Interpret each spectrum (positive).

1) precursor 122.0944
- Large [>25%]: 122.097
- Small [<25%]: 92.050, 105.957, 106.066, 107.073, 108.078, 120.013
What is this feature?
C8H12N+; most likely C8H11N as [M+H]+. No structure assigned. RT 463 s.
Annotated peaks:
92.050: C6H6N+ (C2H6 lost)
106.066: C7H8N+ (CH4 lost)
122.097: C8H12N+ (precursor)
Possible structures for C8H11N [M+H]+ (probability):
N,N-Dimethylaniline, CN(C)c1ccccc1 16%
2,4,6-Trimethylpyridine, Cc1cc(C)nc(C)c1 6%
not listed 78%

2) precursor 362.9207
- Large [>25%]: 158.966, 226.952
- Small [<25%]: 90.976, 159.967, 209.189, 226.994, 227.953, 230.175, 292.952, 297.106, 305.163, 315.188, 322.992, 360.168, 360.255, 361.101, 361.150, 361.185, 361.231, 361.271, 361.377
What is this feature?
Reads as inorganic or metal-containing ion. RT 749 s.

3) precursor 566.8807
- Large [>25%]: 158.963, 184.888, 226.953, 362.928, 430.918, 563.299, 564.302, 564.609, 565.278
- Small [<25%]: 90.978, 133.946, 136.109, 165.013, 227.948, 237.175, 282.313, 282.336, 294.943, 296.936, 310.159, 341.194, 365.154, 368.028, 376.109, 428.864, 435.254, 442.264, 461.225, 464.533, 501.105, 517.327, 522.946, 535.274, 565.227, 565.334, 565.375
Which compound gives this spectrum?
Reads as inorganic or metal-containing ion. A better scan would help confirm this. RT 650 s.

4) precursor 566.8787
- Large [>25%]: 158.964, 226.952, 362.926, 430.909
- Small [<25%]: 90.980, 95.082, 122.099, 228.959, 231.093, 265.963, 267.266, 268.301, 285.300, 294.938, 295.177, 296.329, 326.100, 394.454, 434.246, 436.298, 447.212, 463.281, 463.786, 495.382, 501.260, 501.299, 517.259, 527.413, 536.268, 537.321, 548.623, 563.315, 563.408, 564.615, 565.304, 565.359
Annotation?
Reads as inorganic or metal-containing ion. A better scan would help confirm this. RT 713 s.

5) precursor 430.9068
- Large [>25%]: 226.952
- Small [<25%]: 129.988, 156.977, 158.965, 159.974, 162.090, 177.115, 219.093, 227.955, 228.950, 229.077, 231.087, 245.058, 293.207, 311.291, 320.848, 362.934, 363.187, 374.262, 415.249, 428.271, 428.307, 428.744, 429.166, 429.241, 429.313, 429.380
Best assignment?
Reads as inorganic or metal-containing ion. RT 711 s.

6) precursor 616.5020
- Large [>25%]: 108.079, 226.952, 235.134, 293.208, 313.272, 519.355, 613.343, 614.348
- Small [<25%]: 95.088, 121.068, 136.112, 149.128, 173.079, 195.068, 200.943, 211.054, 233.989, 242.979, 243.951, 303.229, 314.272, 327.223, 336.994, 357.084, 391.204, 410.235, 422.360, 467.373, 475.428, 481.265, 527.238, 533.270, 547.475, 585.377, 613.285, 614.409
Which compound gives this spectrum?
Best ion formula, uncertain: C39H67O5+. The selected precursor is its M+1 isotope peak. RT 679 s.

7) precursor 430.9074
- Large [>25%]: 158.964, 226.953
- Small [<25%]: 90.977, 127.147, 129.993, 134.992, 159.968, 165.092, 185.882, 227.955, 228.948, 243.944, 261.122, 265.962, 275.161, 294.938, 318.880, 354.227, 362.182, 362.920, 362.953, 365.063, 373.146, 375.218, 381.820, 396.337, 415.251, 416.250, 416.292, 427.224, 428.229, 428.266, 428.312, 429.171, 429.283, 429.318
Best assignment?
Reads as inorganic or metal-containing ion. RT 680 s.

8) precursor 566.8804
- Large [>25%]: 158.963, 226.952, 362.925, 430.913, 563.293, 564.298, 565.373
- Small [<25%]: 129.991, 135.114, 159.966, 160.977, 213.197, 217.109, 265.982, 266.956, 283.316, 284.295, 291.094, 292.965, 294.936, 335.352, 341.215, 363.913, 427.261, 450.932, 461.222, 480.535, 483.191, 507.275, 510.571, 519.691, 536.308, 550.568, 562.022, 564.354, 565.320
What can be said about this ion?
Reads as inorganic or metal-containing ion. A better scan would help confirm this. RT 681 s.

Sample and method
Organism: Cyanobacteria
Acquired on: maXis
Preparation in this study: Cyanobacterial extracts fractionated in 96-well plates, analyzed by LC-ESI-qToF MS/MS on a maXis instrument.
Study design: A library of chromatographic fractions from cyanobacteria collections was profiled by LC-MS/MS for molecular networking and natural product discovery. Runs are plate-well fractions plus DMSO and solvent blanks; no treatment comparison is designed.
Method: LC-ESI-qToF MS/MS, maXis
Project: Cyanobacteria
